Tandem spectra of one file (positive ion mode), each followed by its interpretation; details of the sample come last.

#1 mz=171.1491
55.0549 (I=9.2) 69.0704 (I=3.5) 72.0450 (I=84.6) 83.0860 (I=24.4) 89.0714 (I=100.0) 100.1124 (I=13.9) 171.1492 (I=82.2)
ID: Likely formula C9H18N2O ([M+H]+, ion C9H19N2O+). Observed at 6.0 min.
Candidates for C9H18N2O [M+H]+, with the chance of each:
  3-Cyclohexyl-1,1-dimethylurea, CN(C)C(=O)NC1CCCCC1, p=28%
  something else, p=72%
Peak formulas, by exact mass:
  m/z 55.0549 C4H7+
  m/z 72.0450 C3H6NO+
  m/z 83.0860 C6H11+
  m/z 89.0714 C3H9N2O+
  m/z 100.1124 C6H14N+
  m/z 171.1492 C9H19N2O+ precursor

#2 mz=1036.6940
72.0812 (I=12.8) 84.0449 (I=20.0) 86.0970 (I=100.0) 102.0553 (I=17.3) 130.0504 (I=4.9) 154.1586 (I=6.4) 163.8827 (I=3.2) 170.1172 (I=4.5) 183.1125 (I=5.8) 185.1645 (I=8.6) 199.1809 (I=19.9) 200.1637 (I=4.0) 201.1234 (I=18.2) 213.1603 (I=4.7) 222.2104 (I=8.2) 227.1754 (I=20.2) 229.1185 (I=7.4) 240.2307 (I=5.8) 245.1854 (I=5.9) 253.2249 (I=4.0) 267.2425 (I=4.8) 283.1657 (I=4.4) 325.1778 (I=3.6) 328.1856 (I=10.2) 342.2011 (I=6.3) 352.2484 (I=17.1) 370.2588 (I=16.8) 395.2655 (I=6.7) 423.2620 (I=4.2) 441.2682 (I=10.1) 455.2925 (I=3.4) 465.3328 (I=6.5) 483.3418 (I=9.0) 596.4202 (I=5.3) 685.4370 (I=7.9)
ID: Likely formula C53H93N7O13 ([M+H]+, ion C53H94N7O13+). Observed at 6.1 min.
Candidates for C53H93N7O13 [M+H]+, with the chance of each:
  Surfactin C, CC(C)CCCCCCCCCC1CC(O)=NC(CCC(=O)O)C(O)=NC(CC(C)C)C(O)=NC(CC(C)C)C(O)=NC(C(C)C)C(O)=NC(CC(=O)O)C(O)=NC(CC(C)C)C(O)=NC(CC(C)C)C(=O)O1, p=30%
  CCCCCCCCCCCCC1CC(=O)NC(CCC(=O)O)C(=O)NC(CC(C)C)C(=O)NC(CC(C)C)C(=O)NC(C(C)C)C(=O)NC(CC(=O)O)C(=O)NC(CC(C)C)C(=O)NC(CC(C)C)C(=O)O1, p=15%
  CC(C)CCCCCCCCCCC1OC(=O)C(CC(C)C)NC(=O)C(CC(C)C)NC(=O)C(CC(=O)O)NC(=O)C(C(C)C)NC(=O)C(CC(C)C)NC(=O)C(CC(C)C)NC(=O)C(CCC(=O)O)NC1=O, p=7%
  CCC(C)CCCCCCCCC1CC(O)=NC(CCC(=O)O)C(O)=NC(CC(C)C)C(O)=NC(CC(C)C)C(O)=NC(C(C)C)C(O)=NC(CC(=O)O)C(O)=NC(CC(C)C)C(O)=NC(CC(C)C)C(=O)O1, p=6%
  CCC(C)CCCCCCCCC1CC(=O)NC(CCC(=O)O)C(=O)NC(CC(C)C)C(=O)NC(CC(C)C)C(=O)NC(C(C)C)C(=O)NC(CC(=O)O)C(=O)NC(CC(C)C)C(=O)NC(C(C)CC)C(=O)O1, p=5%
  something else, p=37%
Peak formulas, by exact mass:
  m/z 72.0812 C4H10N+
  m/z 84.0449 C4H6NO+
  m/z 86.0970 C5H12N+
  m/z 102.0553 C4H8NO2+
  m/z 130.0504 C5H8NO3+
  m/z 154.1586 C10H20N+
  m/z 170.1172 C9H16NO2+
  m/z 183.1125 C9H15N2O2+
  m/z 185.1645 C10H21N2O+
  m/z 199.1809 C11H23N2O+
  m/z 201.1234 C9H17N2O3+
  m/z 213.1603 C11H21N2O2+
  m/z 227.1754 C12H23N2O2+
  m/z 229.1185 C10H17N2O4+
  m/z 283.1657 C14H23N2O4+
  m/z 352.2484 C20H34NO4+
  m/z 370.2588 C20H36NO5+
  m/z 441.2682 C16H37N6O8+

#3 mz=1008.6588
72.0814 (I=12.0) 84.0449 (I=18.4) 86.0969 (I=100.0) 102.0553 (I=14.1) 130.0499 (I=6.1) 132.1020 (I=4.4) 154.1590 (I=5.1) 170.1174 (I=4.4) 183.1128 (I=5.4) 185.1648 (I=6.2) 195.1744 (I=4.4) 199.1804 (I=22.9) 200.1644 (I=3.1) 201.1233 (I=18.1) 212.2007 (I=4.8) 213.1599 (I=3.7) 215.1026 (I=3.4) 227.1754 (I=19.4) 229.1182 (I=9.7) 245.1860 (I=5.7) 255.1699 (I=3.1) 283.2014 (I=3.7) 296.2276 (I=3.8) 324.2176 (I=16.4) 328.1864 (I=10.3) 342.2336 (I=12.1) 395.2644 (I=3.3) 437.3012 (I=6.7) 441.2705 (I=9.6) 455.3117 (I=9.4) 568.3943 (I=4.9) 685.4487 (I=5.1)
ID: Likely formula C51H89N7O13 ([M+H]+, ion C51H90N7O13+). Likely class: Peptidomimetics. Observed at 6.1 min.
Candidates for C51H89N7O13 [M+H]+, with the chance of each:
  Surfactin A, CC(C)CCCCCCCC1CC(=O)NC(CCC(=O)O)C(=O)NC(CC(C)C)C(=O)NC(CC(C)C)C(=O)NC(C(C)C)C(=O)NC(CC(=O)O)C(=O)NC(CC(C)C)C(=O)NC(CC(C)C)C(=O)O1, p=30%
  CCC(C)CCCCCCC1CC(=O)NC(CCC(=O)O)C(=O)NC(CC(C)C)C(=O)NC(CC(C)C)C(=O)NC(C(C)C)C(=O)NC(CC(=O)O)C(=O)NC(CC(C)C)C(=O)NC(C(C)CC)C(=O)O1, p=16%
  CCC(C)CCCCCCC1CC(=O)NC(CCC(=O)O)C(=O)NC(CC(C)C)C(=O)NC(CC(C)C)C(=O)NC(C(C)C)C(=O)NC(CC(=O)O)C(=O)NC(CC(C)C)C(=O)NC(CC(C)C)C(=O)O1, p=16%
  CCC(C)C1NC(=O)C(CC(C)C)NC(=O)C(CC(=O)O)NC(=O)C(C(C)C)NC(=O)C(CC(C)C)NC(=O)C(CC(C)C)NC(=O)C(CCC(=O)O)NC(=O)CC(CCCCCCCC(C)C)OC1=O, p=13%
  something else, p=25%
Peak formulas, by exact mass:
  m/z 72.0814 C4H10N+
  m/z 84.0449 C4H6NO+
  m/z 86.0969 C5H12N+
  m/z 102.0553 C4H8NO2+
  m/z 130.0499 C5H8NO3+
  m/z 132.1020 C6H14NO2+
  m/z 154.1590 C10H20N+
  m/z 170.1174 C9H16NO2+
  m/z 183.1128 C9H15N2O2+
  m/z 185.1648 C10H21N2O+
  m/z 195.1744 C13H23O+
  m/z 199.1804 C11H23N2O+
  m/z 201.1233 C9H17N2O3+
  m/z 212.2007 C13H26NO+
  m/z 227.1754 C12H23N2O2+
  m/z 229.1182 C10H17N2O4+
  m/z 245.1860 C12H25N2O3+
  m/z 328.1864 C15H26N3O5+
  m/z 342.2336 C26H30+•
  m/z 437.3012 C24H41N2O5+
  m/z 455.3117 C24H43N2O6+

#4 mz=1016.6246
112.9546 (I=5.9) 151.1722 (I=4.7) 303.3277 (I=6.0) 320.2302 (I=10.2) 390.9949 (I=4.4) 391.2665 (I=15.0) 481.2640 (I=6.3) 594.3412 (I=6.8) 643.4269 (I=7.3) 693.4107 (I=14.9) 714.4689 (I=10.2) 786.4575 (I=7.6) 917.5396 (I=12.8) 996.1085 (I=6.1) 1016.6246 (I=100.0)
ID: Ion formula probably C50H87N7NaO13+. Observed at 6.1 min.
Candidates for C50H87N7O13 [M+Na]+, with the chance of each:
  CC(C)CCCCCCCC1CC(=O)NC(CCC(=O)O)C(=O)NC(CC(C)C)C(=O)NC(CC(C)C)C(=O)NC(C(C)C)C(=O)NC(CC(=O)O)C(=O)NC(CC(C)C)C(=O)NC(C(C)C)C(=O)O1, p=6%
  CCC(C)CCCCCCC1CC(=O)NC(CCC(=O)O)C(=O)NC(CC(C)C)C(=O)NC(CC(C)C)C(=O)NC(C(C)C)C(=O)NC(CC(=O)O)C(=O)NC(CC(C)C)C(=O)NC(C(C)C)C(=O)O1, p=5%
  something else, p=89%
Peak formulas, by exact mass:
  m/z 391.2665 C16H35N6O5+
  m/z 1016.6246 C50H87N7NaO13+ precursor

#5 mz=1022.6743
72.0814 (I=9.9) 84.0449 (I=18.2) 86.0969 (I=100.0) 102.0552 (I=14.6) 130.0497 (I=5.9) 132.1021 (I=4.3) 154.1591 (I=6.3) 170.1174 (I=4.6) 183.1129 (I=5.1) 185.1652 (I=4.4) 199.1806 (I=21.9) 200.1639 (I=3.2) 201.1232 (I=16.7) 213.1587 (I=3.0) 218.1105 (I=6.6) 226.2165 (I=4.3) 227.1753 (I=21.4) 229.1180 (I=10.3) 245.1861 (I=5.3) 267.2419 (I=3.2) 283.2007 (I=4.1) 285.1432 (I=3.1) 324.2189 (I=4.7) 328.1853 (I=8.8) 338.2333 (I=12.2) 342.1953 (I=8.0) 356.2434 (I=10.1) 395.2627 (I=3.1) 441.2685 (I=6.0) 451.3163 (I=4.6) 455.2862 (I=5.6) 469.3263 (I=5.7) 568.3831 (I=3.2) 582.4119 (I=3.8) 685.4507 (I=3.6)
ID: Likely formula C52H91N7O13 ([M+H]+, ion C52H92N7O13+). Likely class: Peptidomimetics. Observed at 6.1 min.
Candidates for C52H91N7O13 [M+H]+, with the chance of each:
  Surfactin B, CC(C)CCCCCCCCC1CC(=O)NC(CCC(=O)O)C(=O)NC(CC(C)C)C(=O)NC(CC(C)C)C(=O)NC(C(C)C)C(=O)NC(CC(=O)O)C(=O)NC(CC(C)C)C(=O)NC(CC(C)C)C(=O)O1, p=30%
  CCC(C)CCCCCCCC1CC(=O)NC(CCC(=O)O)C(=O)NC(CC(C)C)C(=O)NC(CC(C)C)C(=O)NC(C(C)C)C(=O)NC(CC(=O)O)C(=O)NC(CC(C)C)C(=O)NC(CC(C)C)C(=O)O1, p=13%
  CCC(C)C1NC(=O)C(CC(C)C)NC(=O)C(CC(=O)O)NC(=O)C(C(C)C)NC(=O)C(CC(C)C)NC(=O)C(CC(C)C)NC(=O)C(CCC(=O)O)NC(=O)CC(CCCCCCCCC(C)C)OC1=O, p=12%
  Surfactin, CCCCCCCCCCCC1CC(=O)NC(CCC(=O)O)C(=O)NC(CC(C)C)C(=O)NC(CC(C)C)C(=O)NC(C(C)C)C(=O)NC(CC(=O)O)C(=O)NC(CC(C)C)C(=O)NC(CC(C)C)C(=O)O1, p=10%
  something else, p=35%
Peak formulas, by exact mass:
  m/z 72.0814 C4H10N+
  m/z 84.0449 C4H6NO+
  m/z 86.0969 C5H12N+
  m/z 102.0552 C4H8NO2+
  m/z 130.0497 C5H8NO3+
  m/z 132.1021 C6H14NO2+
  m/z 154.1591 C10H20N+
  m/z 170.1174 C9H16NO2+
  m/z 183.1129 C9H15N2O2+
  m/z 185.1652 C10H21N2O+
  m/z 199.1806 C11H23N2O+
  m/z 201.1232 C9H17N2O3+
  m/z 226.2165 C14H28NO+
  m/z 227.1753 C12H23N2O2+
  m/z 229.1180 C10H17N2O4+
  m/z 245.1861 C12H25N2O3+
  m/z 324.2189 C19H26N5+
  m/z 356.2434 C19H34NO5+
  m/z 451.3163 C25H43N2O5+

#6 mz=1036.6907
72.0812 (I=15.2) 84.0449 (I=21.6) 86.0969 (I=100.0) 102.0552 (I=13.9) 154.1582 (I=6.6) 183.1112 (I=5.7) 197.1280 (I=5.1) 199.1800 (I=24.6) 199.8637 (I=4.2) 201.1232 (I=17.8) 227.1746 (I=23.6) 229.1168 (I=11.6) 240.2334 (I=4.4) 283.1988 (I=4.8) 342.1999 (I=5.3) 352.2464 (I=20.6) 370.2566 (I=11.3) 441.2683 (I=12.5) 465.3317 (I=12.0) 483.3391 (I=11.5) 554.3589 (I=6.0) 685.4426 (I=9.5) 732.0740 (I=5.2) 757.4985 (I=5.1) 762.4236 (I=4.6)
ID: Likely formula C53H93N7O13 ([M+H]+, ion C53H94N7O13+). Observed at 6.1 min.
Candidates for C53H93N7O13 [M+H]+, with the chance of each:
  Surfactin C, CC(C)CCCCCCCCCC1CC(O)=NC(CCC(=O)O)C(O)=NC(CC(C)C)C(O)=NC(CC(C)C)C(O)=NC(C(C)C)C(O)=NC(CC(=O)O)C(O)=NC(CC(C)C)C(O)=NC(CC(C)C)C(=O)O1, p=30%
  CCCCCCCCCCCCC1CC(=O)NC(CCC(=O)O)C(=O)NC(CC(C)C)C(=O)NC(CC(C)C)C(=O)NC(C(C)C)C(=O)NC(CC(=O)O)C(=O)NC(CC(C)C)C(=O)NC(CC(C)C)C(=O)O1, p=15%
  CC(C)CCCCCCCCCCC1OC(=O)C(CC(C)C)NC(=O)C(CC(C)C)NC(=O)C(CC(=O)O)NC(=O)C(C(C)C)NC(=O)C(CC(C)C)NC(=O)C(CC(C)C)NC(=O)C(CCC(=O)O)NC1=O, p=7%
  CCC(C)CCCCCCCCC1CC(O)=NC(CCC(=O)O)C(O)=NC(CC(C)C)C(O)=NC(CC(C)C)C(O)=NC(C(C)C)C(O)=NC(CC(=O)O)C(O)=NC(CC(C)C)C(O)=NC(CC(C)C)C(=O)O1, p=6%
  CCC(C)CCCCCCCCC1CC(=O)NC(CCC(=O)O)C(=O)NC(CC(C)C)C(=O)NC(CC(C)C)C(=O)NC(C(C)C)C(=O)NC(CC(=O)O)C(=O)NC(CC(C)C)C(=O)NC(C(C)CC)C(=O)O1, p=5%
  something else, p=37%
Peak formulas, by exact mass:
  m/z 72.0812 C4H10N+
  m/z 84.0449 C4H6NO+
  m/z 86.0969 C5H12N+
  m/z 102.0552 C4H8NO2+
  m/z 197.1280 C10H17N2O2+
  m/z 199.1800 C11H23N2O+
  m/z 201.1232 C9H17N2O3+
  m/z 229.1168 C8H15N5O3+•
  m/z 240.2334 C15H30NO+
  m/z 283.1988 C10H27N4O5+
  m/z 342.1999 C11H28N5O7+
  m/z 352.2464 C16H30N7O2+
  m/z 441.2683 C16H37N6O8+
  m/z 685.4426 C39H61N2O8+
  m/z 762.4236 C33H60N7O13+

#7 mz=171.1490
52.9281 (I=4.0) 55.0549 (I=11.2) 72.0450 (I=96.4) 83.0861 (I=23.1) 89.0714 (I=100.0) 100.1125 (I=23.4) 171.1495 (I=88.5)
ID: Likely formula C9H18N2O ([M+H]+, ion C9H19N2O+). Observed at 6.2 min.
Candidates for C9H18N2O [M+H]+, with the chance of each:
  3-Cyclohexyl-1,1-dimethylurea, CN(C)C(=O)NC1CCCCC1, p=28%
  something else, p=72%
Peak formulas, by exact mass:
  m/z 55.0549 C4H7+
  m/z 72.0450 C3H6NO+
  m/z 83.0861 C6H11+
  m/z 89.0714 C3H9N2O+
  m/z 100.1125 C6H14N+
  m/z 171.1495 C9H19N2O+ precursor

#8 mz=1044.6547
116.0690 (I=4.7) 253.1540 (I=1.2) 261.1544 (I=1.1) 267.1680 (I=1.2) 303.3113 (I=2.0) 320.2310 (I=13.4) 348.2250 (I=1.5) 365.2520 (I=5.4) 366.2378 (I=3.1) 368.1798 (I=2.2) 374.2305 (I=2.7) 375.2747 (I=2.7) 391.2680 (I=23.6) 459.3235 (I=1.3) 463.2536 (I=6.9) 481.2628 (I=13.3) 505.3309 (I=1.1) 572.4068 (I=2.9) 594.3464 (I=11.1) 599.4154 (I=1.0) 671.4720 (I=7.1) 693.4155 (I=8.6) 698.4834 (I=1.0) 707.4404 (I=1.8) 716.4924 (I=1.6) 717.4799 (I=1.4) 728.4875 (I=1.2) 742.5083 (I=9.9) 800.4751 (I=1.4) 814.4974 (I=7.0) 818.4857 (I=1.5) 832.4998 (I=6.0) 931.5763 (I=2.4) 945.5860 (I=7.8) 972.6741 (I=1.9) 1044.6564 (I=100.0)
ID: Likely formula C52H91N7O13 ([M+Na]+, ion C52H91N7NaO13+). Observed at 6.3 min.
Candidates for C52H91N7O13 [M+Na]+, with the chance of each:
  CC(C)CCCCCCCCCC1CC(=O)NC(CCC(=O)O)C(=O)NC(CC(C)C)C(=O)NC(CC(C)C)C(=O)NC(C(C)C)C(=O)NC(CC(=O)O)C(=O)NC(CC(C)C)C(=O)NC(C(C)C)C(=O)O1, p=30%
  CCC(C)CCCCCCCCC1CC(=O)NC(CCC(=O)O)C(=O)NC(CC(C)C)C(=O)NC(CC(C)C)C(=O)NC(C(C)C)C(=O)NC(CC(=O)O)C(=O)NC(CC(C)C)C(=O)NC(C(C)C)C(=O)O1, p=11%
  something else, p=59%
Peak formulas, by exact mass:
  m/z 261.1544 C8H22N4NaO4+
  m/z 267.1680 C12H24N2NaO3+
  m/z 1044.6564 C52H91N7NaO13+ precursor

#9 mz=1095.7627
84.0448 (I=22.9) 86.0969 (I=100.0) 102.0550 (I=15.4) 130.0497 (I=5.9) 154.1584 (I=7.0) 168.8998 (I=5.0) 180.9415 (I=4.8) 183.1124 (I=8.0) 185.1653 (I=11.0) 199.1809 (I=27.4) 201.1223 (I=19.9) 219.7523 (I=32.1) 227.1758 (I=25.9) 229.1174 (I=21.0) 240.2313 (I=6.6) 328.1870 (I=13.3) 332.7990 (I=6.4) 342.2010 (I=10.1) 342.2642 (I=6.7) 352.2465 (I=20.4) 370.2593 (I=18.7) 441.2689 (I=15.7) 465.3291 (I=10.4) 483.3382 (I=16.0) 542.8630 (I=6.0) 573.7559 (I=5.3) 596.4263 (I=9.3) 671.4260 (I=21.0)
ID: Ion formula probably C56H103N8O13+. Observed at 6.3 min.
Peak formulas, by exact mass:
  m/z 84.0448 C4H6NO+
  m/z 86.0969 C5H12N+
  m/z 102.0550 C4H8NO2+
  m/z 130.0497 C5H8NO3+
  m/z 154.1584 C10H20N+
  m/z 183.1124 C9H15N2O2+
  m/z 185.1653 C10H21N2O+
  m/z 199.1809 C11H23N2O+
  m/z 227.1758 C12H23N2O2+
  m/z 229.1174 C8H15N5O3+•
  m/z 328.1870 C15H26N3O5+
  m/z 342.2642 C19H36NO4+
  m/z 352.2465 C16H30N7O2+
  m/z 370.2593 C20H36NO5+

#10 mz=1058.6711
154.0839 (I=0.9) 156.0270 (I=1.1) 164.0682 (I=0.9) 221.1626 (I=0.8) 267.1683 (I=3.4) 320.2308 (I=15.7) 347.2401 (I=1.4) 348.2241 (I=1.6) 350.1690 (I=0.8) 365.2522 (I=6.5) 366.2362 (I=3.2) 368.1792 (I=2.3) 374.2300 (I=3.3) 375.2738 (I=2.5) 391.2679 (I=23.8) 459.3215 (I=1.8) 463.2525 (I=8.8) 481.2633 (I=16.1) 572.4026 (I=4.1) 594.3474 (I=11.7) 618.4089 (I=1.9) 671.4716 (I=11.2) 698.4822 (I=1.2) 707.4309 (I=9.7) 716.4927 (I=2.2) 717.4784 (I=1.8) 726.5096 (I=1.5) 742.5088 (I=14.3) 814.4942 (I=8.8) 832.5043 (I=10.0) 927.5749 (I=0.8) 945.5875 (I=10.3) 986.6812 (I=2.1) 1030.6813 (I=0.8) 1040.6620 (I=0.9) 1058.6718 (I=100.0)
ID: Likely formula C53H93N7O13 ([M+Na]+, ion C53H93N7NaO13+). Likely class: Peptidomimetics. Observed at 6.3 min.
Candidates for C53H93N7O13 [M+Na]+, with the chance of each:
  Surfactin C, CC(C)CCCCCCCCCC1CC(O)=NC(CCC(=O)O)C(O)=NC(CC(C)C)C(O)=NC(CC(C)C)C(O)=NC(C(C)C)C(O)=NC(CC(=O)O)C(O)=NC(CC(C)C)C(O)=NC(CC(C)C)C(=O)O1, p=30%
  CC(C)CCCCCCCCCCC1OC(=O)C(CC(C)C)NC(=O)C(CC(C)C)NC(=O)C(CC(=O)O)NC(=O)C(C(C)C)NC(=O)C(CC(C)C)NC(=O)C(CC(C)C)NC(=O)C(CCC(=O)O)NC1=O, p=10%
  CCCCCCCCCCCCC1CC(=O)NC(CCC(=O)O)C(=O)NC(CC(C)C)C(=O)NC(CC(C)C)C(=O)NC(C(C)C)C(=O)NC(CC(=O)O)C(=O)NC(CC(C)C)C(=O)NC(CC(C)C)C(=O)O1, p=10%
  CCC(C)CCCCCCCCC1CC(O)=NC(CCC(=O)O)C(O)=NC(CC(C)C)C(O)=NC(CC(C)C)C(O)=NC(C(C)C)C(O)=NC(CC(=O)O)C(O)=NC(CC(C)C)C(O)=NC(CC(C)C)C(=O)O1, p=6%
  CCC(C)CCCCCCCCC1CC(=O)NC(CCC(=O)O)C(=O)NC(CC(C)C)C(=O)NC(CC(C)C)C(=O)NC(C(C)C)C(=O)NC(CC(=O)O)C(=O)NC(CC(C)C)C(=O)NC(C(C)CC)C(=O)O1, p=6%
  something else, p=38%
Peak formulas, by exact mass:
  m/z 267.1683 C12H24N2NaO3+
  m/z 347.2401 C14H31N6O4+
  m/z 348.2241 C14H30N5O5+
  m/z 945.5875 C47H82N6NaO12+
  m/z 986.6812 C52H93N5NaO11+
  m/z 1058.6718 C53H93N7NaO13+ precursor

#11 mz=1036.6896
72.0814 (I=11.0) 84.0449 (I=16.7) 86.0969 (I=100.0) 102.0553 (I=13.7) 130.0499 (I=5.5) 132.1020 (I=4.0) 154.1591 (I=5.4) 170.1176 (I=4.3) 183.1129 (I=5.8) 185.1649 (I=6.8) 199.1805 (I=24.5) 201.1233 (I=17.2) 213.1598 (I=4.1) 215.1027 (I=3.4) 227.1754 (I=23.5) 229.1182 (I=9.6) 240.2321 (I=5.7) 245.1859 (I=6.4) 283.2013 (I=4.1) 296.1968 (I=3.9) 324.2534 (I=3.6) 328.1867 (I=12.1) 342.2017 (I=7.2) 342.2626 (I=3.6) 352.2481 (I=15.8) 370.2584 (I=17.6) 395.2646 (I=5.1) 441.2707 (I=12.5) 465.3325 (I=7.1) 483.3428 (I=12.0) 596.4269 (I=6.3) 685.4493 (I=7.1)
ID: Likely formula C53H93N7O13 ([M+H]+, ion C53H94N7O13+). Likely class: Peptidomimetics. Observed at 6.3 min.
Candidates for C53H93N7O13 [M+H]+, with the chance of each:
  Surfactin C, CC(C)CCCCCCCCCC1CC(O)=NC(CCC(=O)O)C(O)=NC(CC(C)C)C(O)=NC(CC(C)C)C(O)=NC(C(C)C)C(O)=NC(CC(=O)O)C(O)=NC(CC(C)C)C(O)=NC(CC(C)C)C(=O)O1, p=30%
  CCCCCCCCCCCCC1CC(=O)NC(CCC(=O)O)C(=O)NC(CC(C)C)C(=O)NC(CC(C)C)C(=O)NC(C(C)C)C(=O)NC(CC(=O)O)C(=O)NC(CC(C)C)C(=O)NC(CC(C)C)C(=O)O1, p=15%
  CC(C)CCCCCCCCCCC1OC(=O)C(CC(C)C)NC(=O)C(CC(C)C)NC(=O)C(CC(=O)O)NC(=O)C(C(C)C)NC(=O)C(CC(C)C)NC(=O)C(CC(C)C)NC(=O)C(CCC(=O)O)NC1=O, p=7%
  CCC(C)CCCCCCCCC1CC(O)=NC(CCC(=O)O)C(O)=NC(CC(C)C)C(O)=NC(CC(C)C)C(O)=NC(C(C)C)C(O)=NC(CC(=O)O)C(O)=NC(CC(C)C)C(O)=NC(CC(C)C)C(=O)O1, p=6%
  CCC(C)CCCCCCCCC1CC(=O)NC(CCC(=O)O)C(=O)NC(CC(C)C)C(=O)NC(CC(C)C)C(=O)NC(C(C)C)C(=O)NC(CC(=O)O)C(=O)NC(CC(C)C)C(=O)NC(C(C)CC)C(=O)O1, p=5%
  something else, p=37%
Peak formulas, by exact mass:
  m/z 72.0814 C4H10N+
  m/z 84.0449 C4H6NO+
  m/z 86.0969 C5H12N+
  m/z 102.0553 C4H8NO2+
  m/z 130.0499 C5H8NO3+
  m/z 132.1020 C6H14NO2+
  m/z 154.1591 C10H20N+
  m/z 170.1176 C9H16NO2+
  m/z 183.1129 C9H15N2O2+
  m/z 185.1649 C10H21N2O+
  m/z 199.1805 C11H23N2O+
  m/z 201.1233 C9H17N2O3+
  m/z 213.1598 C11H21N2O2+
  m/z 227.1754 C12H23N2O2+
  m/z 229.1182 C10H17N2O4+
  m/z 240.2321 C15H30NO+
  m/z 245.1859 C12H25N2O3+
  m/z 283.2013 C15H27N2O3+
  m/z 328.1867 C15H26N3O5+
  m/z 352.2481 C20H34NO4+
  m/z 370.2584 C20H36NO5+
  m/z 465.3325 C26H45N2O5+
  m/z 483.3428 C26H47N2O6+

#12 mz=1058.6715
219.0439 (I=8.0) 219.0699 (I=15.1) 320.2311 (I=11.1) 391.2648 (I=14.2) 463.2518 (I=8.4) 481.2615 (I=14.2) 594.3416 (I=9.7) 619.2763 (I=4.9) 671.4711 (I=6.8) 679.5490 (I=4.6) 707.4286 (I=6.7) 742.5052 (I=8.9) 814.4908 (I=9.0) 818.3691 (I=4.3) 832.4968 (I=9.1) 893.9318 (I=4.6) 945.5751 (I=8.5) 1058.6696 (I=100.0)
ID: Likely formula C53H93N7O13 ([M+Na]+, ion C53H93N7NaO13+). Observed at 6.5 min.
Candidates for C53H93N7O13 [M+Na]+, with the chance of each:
  Surfactin C, CC(C)CCCCCCCCCC1CC(O)=NC(CCC(=O)O)C(O)=NC(CC(C)C)C(O)=NC(CC(C)C)C(O)=NC(C(C)C)C(O)=NC(CC(=O)O)C(O)=NC(CC(C)C)C(O)=NC(CC(C)C)C(=O)O1, p=18%
  CC(C)CCCCCCCCCCC1OC(=O)C(CC(C)C)NC(=O)C(CC(C)C)NC(=O)C(CC(=O)O)NC(=O)C(C(C)C)NC(=O)C(CC(C)C)NC(=O)C(CC(C)C)NC(=O)C(CCC(=O)O)NC1=O, p=10%
  CCCCCCCCCCCCC1CC(=O)NC(CCC(=O)O)C(=O)NC(CC(C)C)C(=O)NC(CC(C)C)C(=O)NC(C(C)C)C(=O)NC(CC(=O)O)C(=O)NC(CC(C)C)C(=O)NC(CC(C)C)C(=O)O1, p=7%
  CCC(C)CCCCCCCCC1CC(O)=NC(CCC(=O)O)C(O)=NC(CC(C)C)C(O)=NC(CC(C)C)C(O)=NC(C(C)C)C(O)=NC(CC(=O)O)C(O)=NC(CC(C)C)C(O)=NC(CC(C)C)C(=O)O1, p=6%
  CCC(C)CCCCCCCCC1CC(=O)NC(CCC(=O)O)C(=O)NC(CC(C)C)C(=O)NC(CC(C)C)C(=O)NC(C(C)C)C(=O)NC(CC(=O)O)C(=O)NC(CC(C)C)C(=O)NC(C(C)CC)C(=O)O1, p=5%
  something else, p=54%
Peak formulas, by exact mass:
  m/z 219.0699 C4H12N4NaO5+
  m/z 320.2311 C16H31N3NaO2+
  m/z 619.2763 C32H43O12+
  m/z 707.4286 C32H64N2NaO13+
  m/z 945.5751 C48H82N4NaO13+
  m/z 1058.6696 C53H93N7NaO13+ precursor

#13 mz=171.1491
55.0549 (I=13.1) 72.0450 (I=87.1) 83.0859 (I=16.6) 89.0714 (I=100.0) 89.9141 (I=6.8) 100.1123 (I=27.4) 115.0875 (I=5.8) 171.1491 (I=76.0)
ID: Likely formula C9H18N2O ([M+H]+, ion C9H19N2O+). Observed at 7.0 min.
Candidates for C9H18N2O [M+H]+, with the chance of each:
  3-Cyclohexyl-1,1-dimethylurea, CN(C)C(=O)NC1CCCCC1, p=28%
  something else, p=72%
Peak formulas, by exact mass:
  m/z 55.0549 C4H7+
  m/z 72.0450 C3H6NO+
  m/z 83.0859 C6H11+
  m/z 89.0714 C3H9N2O+
  m/z 100.1123 C6H14N+
  m/z 115.0875 C5H11N2O+
  m/z 171.1491 C9H19N2O+ precursor

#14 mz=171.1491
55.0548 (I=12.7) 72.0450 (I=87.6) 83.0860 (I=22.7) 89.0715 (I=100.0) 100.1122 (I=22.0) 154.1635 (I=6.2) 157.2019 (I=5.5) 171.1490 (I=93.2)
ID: Likely formula C9H18N2O ([M+H]+, ion C9H19N2O+). Observed at 7.2 min.
Candidates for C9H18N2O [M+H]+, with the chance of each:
  3-Cyclohexyl-1,1-dimethylurea, CN(C)C(=O)NC1CCCCC1, p=28%
  something else, p=72%
Peak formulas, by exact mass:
  m/z 55.0548 C4H7+
  m/z 72.0450 C3H6NO+
  m/z 83.0860 C6H11+
  m/z 89.0715 C3H9N2O+
  m/z 100.1122 C6H14N+
  m/z 171.1490 C9H19N2O+ precursor

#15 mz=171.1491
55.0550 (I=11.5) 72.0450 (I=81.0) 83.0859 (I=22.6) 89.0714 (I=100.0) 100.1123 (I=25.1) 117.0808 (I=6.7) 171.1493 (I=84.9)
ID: Likely formula C9H18N2O ([M+H]+, ion C9H19N2O+). Observed at 7.3 min.
Candidates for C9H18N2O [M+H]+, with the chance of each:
  3-Cyclohexyl-1,1-dimethylurea, CN(C)C(=O)NC1CCCCC1, p=28%
  something else, p=72%
Peak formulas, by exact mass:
  m/z 55.0550 C4H7+
  m/z 72.0450 C3H6NO+
  m/z 83.0859 C6H11+
  m/z 89.0714 C3H9N2O+
  m/z 100.1123 C6H14N+
  m/z 171.1493 C9H19N2O+ precursor

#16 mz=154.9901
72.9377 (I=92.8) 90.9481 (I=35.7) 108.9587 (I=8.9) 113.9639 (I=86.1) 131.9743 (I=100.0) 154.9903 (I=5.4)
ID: Reads as inorganic or metal-containing ion. Observed at 8.2 min.

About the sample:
The study covers: Botrytis cinerea, Bacillus subtilis
Acquired on: Q Exactive HF
Preparation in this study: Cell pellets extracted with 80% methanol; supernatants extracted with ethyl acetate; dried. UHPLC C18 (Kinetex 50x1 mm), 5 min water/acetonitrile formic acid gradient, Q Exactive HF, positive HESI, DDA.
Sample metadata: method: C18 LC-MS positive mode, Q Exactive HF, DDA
Title: Botrytis-Bacillus - Interaction
Repository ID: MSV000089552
